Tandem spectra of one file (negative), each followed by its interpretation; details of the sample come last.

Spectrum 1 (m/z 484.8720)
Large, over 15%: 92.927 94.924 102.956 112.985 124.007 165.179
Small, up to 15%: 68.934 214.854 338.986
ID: Reads as inorganic or metal-containing ion. Confidence 0.65. RT = 0.8 min CE 30.

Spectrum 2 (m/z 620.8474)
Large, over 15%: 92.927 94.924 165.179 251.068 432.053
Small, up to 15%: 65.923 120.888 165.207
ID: Reads as inorganic or metal-containing ion. Confidence 0.65. RT = 0.8 min CE 30.

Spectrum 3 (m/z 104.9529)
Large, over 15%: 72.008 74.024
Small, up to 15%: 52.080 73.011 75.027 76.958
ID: Unknown. RT = 0.8 min CE 30.

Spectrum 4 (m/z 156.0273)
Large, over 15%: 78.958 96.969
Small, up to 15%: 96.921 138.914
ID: Reads as inorganic or metal-containing ion. Confidence 0.65. RT = 0.8 min CE 30.

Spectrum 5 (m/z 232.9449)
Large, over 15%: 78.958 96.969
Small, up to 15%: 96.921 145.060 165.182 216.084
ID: Candidate ion formulas, none certain: C3H7O6P2S-, score 0.39. RT = 0.8 min CE 30.

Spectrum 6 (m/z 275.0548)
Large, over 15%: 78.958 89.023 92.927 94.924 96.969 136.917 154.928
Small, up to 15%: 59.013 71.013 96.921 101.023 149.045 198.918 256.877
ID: Unassigned. The spectrum may be mixed. RT = 0.8 min CE 30.

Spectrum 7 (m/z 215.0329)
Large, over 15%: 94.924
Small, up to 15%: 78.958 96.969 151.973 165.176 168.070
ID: Reads as inorganic or metal-containing ion. Confidence 0.80. RT = 0.8 min CE 30.

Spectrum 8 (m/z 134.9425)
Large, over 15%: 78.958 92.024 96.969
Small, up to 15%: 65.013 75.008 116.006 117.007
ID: No annotation. The spectrum may be mixed. RT = 0.9 min CE 30.

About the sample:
Species: Homo sapiens
MS platform: Thermo Q Exactive Orbitrap
Sample: treatment: normoxia (control); method: negative mode, reversed phase; strain: 5637 bladder cancer cell line; material: cultured cells; time: 24 h; sample source: 5637 cells
Title: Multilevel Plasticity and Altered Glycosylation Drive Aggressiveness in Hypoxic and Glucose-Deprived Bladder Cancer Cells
